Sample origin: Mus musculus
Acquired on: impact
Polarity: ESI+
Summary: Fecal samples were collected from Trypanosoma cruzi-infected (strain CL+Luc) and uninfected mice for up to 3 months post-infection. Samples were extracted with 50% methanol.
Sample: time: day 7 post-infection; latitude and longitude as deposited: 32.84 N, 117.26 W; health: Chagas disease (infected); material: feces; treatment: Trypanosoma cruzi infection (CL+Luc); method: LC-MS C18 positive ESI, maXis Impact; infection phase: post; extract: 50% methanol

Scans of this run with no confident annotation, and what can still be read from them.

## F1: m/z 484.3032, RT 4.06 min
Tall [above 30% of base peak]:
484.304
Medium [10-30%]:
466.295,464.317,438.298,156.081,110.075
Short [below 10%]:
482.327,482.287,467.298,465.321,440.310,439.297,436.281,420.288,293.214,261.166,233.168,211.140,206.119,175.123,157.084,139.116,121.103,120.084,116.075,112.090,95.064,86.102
Losses from the precursor: H2O to 466.295, CH2O2 to 438.298, CH2O2 + H2O to 420.288.

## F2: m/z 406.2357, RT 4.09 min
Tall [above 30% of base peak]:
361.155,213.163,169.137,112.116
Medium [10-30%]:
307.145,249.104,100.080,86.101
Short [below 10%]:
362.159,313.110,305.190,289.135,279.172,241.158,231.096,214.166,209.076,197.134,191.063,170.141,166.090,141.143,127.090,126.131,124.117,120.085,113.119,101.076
Ion formula probably C21H32N3O5+. This scan alone may not settle the call. Some main peaks are unassigned, so the spectrum may be mixed.

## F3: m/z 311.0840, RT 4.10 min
Tall [above 30% of base peak]:
156.081 [C11H10N+],156.016,108.049 [C3H10NOS+]
Medium [10-30%]:
311.084 [C12H15N4O4S+ precursor],245.107 [C12H13N4O2+ loss of H2O2S],154.066,92.054 [C3H10NS+]
Short [below 10%]:
230.084,218.027,173.063,157.084,155.072 [C8H11O3+],127.054 [C10H7+]
[M+H]+ of C12H14N4O4S, probably Sulfadimethoxine, COc1cc(NS(=O)(=O)c2ccc(N)cc2)nc(OC)n1. Likely class: Benzene and substituted derivatives. Confidence 0.79.
Structure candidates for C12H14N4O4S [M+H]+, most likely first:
Sulfadimethoxine, COc1cc(NS(=O)(=O)c2ccc(N)cc2)nc(OC)n1: 79%
sulphamoprine, COc1cc(OC)nc(NS(=O)(=O)c2ccc(N)cc2)n1: 9%
Sulfadoxine, COc1ncnc(NS(=O)(=O)c2ccc(N)cc2)c1OC: 5%
not listed: 7%

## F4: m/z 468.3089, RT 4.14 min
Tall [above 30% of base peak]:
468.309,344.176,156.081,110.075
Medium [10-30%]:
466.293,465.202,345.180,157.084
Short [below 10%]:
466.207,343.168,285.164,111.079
Ion formula probably C24H42N3O6+. This scan alone may not settle the call.

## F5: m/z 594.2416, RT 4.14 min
Tall [above 30% of base peak]:
591.264,479.269,478.263,462.268,460.253,335.240,208.067 [C7H14NO4S+]
Medium [10-30%]:
592.261,572.257,461.257,353.251,336.242,317.229,301.177,253.163,227.147,209.136 [C13H21S+],188.096,126.027
Short [below 10%]:
513.294,496.274 [C26H42NO6S+ loss of H2O4S],480.269,354.254,337.255 [C24H33O+],333.066,263.145 [C19H19O+],229.159 [C16H21O+],199.152 [C12H23S+]
Ion C26H44NO10S2+, likely [M+H]+ of C26H43NO10S2; structure open. Confidence 0.84.
Structure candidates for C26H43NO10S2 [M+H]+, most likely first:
CC(CCC(=O)NCCS(=O)(=O)O)C1CCC2C3C(=O)CC4CC(OS(=O)(=O)O)CCC4(C)C3CC(O)C12C (in silico): 4%
CC(CCC(=O)NCCS(=O)(=O)O)C1CCC2C3C(OS(=O)(=O)O)CC4CC(=O)CCC4(C)C3CC(O)C12C (in silico): 3%
CC(CCC(=O)NCCS(=O)(=O)O)C1CCC2C3C(O)CC4CC(=O)CCC4(C)C3CC(OS(=O)(=O)O)C12C (in silico): 3%
not listed: 90%

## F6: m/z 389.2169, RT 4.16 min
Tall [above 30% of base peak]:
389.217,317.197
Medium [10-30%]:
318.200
Ion formula probably C17H34NaO8+. Confidence 0.80.
Structure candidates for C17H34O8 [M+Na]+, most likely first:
CCCCOCCOCCOCCOCCOCCOCCC(=O)O: 37%
not listed: 63%

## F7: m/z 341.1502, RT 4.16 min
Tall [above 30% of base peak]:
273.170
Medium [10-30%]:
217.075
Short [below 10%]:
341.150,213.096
Composition C17H22N2NaO4+; not identified further. Another ion of the same compound would help confirm this. Some main peaks are unassigned, so the spectrum may be mixed.

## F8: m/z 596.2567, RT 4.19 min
Tall [above 30% of base peak]:
463.273,462.270,337.256
Medium [10-30%]:
338.258,319.245,227.147 [C13H23OS+],208.067,126.027
Short [below 10%]:
480.279,478.266,464.271,460.255,335.240,320.248,241.199,227.182,213.168 [C13H25S+],209.136 [C13H21S+],199.152 [C12H23S+],159.121 [C9H19S+]
Tentatively 3-Sulfocholyltaurine, CC(CCC(=O)NCCS(=O)(=O)O)C1CCC2C3C(O)CC4CC(OS(=O)(=O)O)CCC4(C)C3CC(O)C12C or a related isomer (C26H45NO10S2, [M+H]+). Likely class: Steroids and steroid derivatives. Confidence 0.53.
Structure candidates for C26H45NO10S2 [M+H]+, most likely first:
3-Sulfocholyltaurine, CC(CCC(=O)NCCS(=O)(=O)O)C1CCC2C3C(O)CC4CC(OS(=O)(=O)O)CCC4(C)C3CC(O)C12C: 40%
CC(CCC(=O)NCCS(=O)(=O)O)C1CCC2C3C(OS(=O)(=O)O)CC4CC(O)CCC4(C)C3CC(O)C12C: 13%
CC(CCC(=O)NCCS(=O)(=O)O)C1CCC2C3C(OS(=O)(=O)O)C(O)C4CC(O)CCC4(C)C3CCC12C: 6%
not listed: 41%

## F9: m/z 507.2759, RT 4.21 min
Tall [above 30% of base peak]:
507.277 [C23H43N2O8S+ precursor],435.259 [C20H39N2O6S+ loss of C3H4O2],382.262
Medium [10-30%]:
383.265,221.157 [C11H25O2S+],203.146,126.026
Short [below 10%]:
436.262,384.270,381.277,346.170 [C16H28NO5S+],328.160 [C16H26NO4S+],323.190,222.162,204.151,193.163,185.136 [C11H21S+],175.151,162.117,144.106,137.100,133.106 [C7H17S+],123.084,121.105,120.087,119.090 [C6H15S+],85.032
Ion formula probably C23H43N2O8S+. Confidence 0.51.

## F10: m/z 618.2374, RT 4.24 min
Tall [above 30% of base peak]:
522.250 [C25H41NNaO7S+ loss of CH4O3S],521.272,520.272 [C26H43NNaO6S+ loss of H2O4S],503.264,502.261,484.250,395.258,148.008 [C4H6NO3S+]
Medium [10-30%]:
538.276 [C24H44NO10S+ loss of C2HNaS],536.241 [C24H42NO8S2+ loss of C2H3NaO2],504.252 [C24H42NO6S2+],485.254,462.267,396.261,337.255
Short [below 10%]:
539.278,537.247,523.253,518.245,500.213,486.249,463.273,413.265,411.252,393.246,377.248,359.238,338.263
Tentatively 3-Sulfocholyltaurine, CC(CCC(=O)NCCS(=O)(=O)O)C1CCC2C3C(O)CC4CC(OS(=O)(=O)O)CCC4(C)C3CC(O)C12C or a related isomer (C26H45NO10S2, [M+Na]+). Confidence 0.51.
Structure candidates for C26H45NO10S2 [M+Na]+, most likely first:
3-Sulfocholyltaurine, CC(CCC(=O)NCCS(=O)(=O)O)C1CCC2C3C(O)CC4CC(OS(=O)(=O)O)CCC4(C)C3CC(O)C12C: 13%
CC(CCC(=O)NCCS(=O)(=O)O)C1CCC2C3C(OS(=O)(=O)O)CC4CC(O)CCC4(C)C3CC(O)C12C: 9%
CC(CCC(=O)NCCS(=O)(=O)O)C1CCC2C3C(OS(=O)(=O)O)C(O)C4CC(O)CCC4(C)C3CCC12C: 7%
not listed: 71%

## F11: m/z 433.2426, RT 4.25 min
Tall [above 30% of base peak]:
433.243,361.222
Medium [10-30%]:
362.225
Ion C19H38NaO9+, likely [M+Na]+ of C19H38O9; structure open. Likely class: Carboxylic acids and derivatives. Confidence 0.72.
Structure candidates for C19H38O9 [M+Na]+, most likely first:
CCCCOCCOCCOCCOCCOCCOCCOCCC(=O)O: 23%
not listed: 77%

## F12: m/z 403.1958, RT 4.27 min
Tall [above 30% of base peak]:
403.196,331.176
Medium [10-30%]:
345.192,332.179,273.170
Ion C17H32NaO9+, likely [M+Na]+ of C17H32O9; structure open. Likely class: Carboxylic acids and derivatives. Confidence 0.83.
Structure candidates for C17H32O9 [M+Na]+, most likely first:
C=CCOCCOCCOCCOCCOCCOCCOCC(=O)O: 21%
C=COCCOCCOCCOCCOCCOCCOCCC(=O)O: 13%
C=CC(=O)OCCOCCOCCOCCOCCOCCOCCO: 4%
not listed: 62%

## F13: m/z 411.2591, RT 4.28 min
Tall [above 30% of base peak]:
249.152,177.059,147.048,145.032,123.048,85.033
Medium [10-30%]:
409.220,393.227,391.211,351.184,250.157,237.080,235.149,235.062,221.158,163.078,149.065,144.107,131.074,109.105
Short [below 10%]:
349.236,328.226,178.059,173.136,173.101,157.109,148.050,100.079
Ion formula probably C19H39O9+. Another ion of the same compound would help confirm this. Some main peaks are unassigned, so the spectrum may be mixed.

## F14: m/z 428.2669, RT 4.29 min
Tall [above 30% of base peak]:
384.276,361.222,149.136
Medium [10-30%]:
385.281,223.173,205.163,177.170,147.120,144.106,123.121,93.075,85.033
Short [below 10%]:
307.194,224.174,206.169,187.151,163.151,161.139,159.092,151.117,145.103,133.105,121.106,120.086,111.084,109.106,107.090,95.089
Losses from the precursor: CO2 to 384.276.

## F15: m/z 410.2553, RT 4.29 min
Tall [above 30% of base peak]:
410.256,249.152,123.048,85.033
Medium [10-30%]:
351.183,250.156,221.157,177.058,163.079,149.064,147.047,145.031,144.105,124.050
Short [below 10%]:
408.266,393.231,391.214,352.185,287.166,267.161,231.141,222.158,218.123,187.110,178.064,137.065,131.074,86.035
Ion formula probably C22H36NO6+.

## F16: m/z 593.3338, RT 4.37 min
Tall [above 30% of base peak]:
344.174,343.168 [C19H23N2O4+]
Medium [10-30%]:
593.334 [C33H45N4O6+ precursor],591.319,469.257 [C28H37O6+],468.251 [C26H34N3O5+],345.178
Short [below 10%]:
467.242 [C28H35O6+],466.235 [C26H32N3O5+]
Ion C33H45N4O6+, likely [M+H]+ of C33H44N4O6; structure open. Likely class: Tetrapyrroles and derivatives. Confidence 0.88.
Structure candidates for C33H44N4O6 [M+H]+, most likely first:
CCC1=C(C)C(=O)NC1CC1=NC(=Cc2[nH]c(CC3NC(=O)C(CC)C3C)c(C)c2CCC(=O)O)C(CCC(=O)O)=C1C (in silico): 12%
CCC=C(C)C(Cc1[nH]c(C=C2N=C(CC3NC(=O)C(C)=C3CC)C(C)=C2CCC(=O)O)c(CCC(=O)O)c1C)NC=O: 4%
not listed: 84%

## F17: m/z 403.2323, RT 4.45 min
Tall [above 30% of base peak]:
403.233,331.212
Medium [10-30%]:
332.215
Ion C18H36NaO8+, likely [M+Na]+ of C18H36O8; structure open. Confidence 0.85.
Structure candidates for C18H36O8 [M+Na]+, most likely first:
CC(O)COC(C)COC(C)COC(C)COC(C)COCCC(=O)O: 30%
CCC(C)COCCOCCOCCOCCOCCOCCC(=O)O: 12%
CC(O)COC(C)COC(C)COC(C)COC(C)COC(C)C(=O)O (in silico): 3%
not listed: 55%

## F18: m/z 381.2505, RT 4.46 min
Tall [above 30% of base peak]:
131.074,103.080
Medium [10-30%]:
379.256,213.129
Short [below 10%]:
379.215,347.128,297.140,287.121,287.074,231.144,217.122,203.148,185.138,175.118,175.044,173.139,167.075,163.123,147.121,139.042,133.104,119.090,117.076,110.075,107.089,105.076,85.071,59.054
Ion formula probably C18H37O8+. Another ion of the same compound would help confirm this. Some main peaks are unassigned, so the spectrum may be mixed.

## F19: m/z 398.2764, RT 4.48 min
Tall [above 30% of base peak]:
331.212 [C17H31O6+ loss of CH9NO2]
Medium [10-30%]:
131.075
Ion C18H40NO8+, likely [M+NH4]+ of C18H36O8; structure open. Another ion of the same compound would help confirm this. Confidence 0.79.
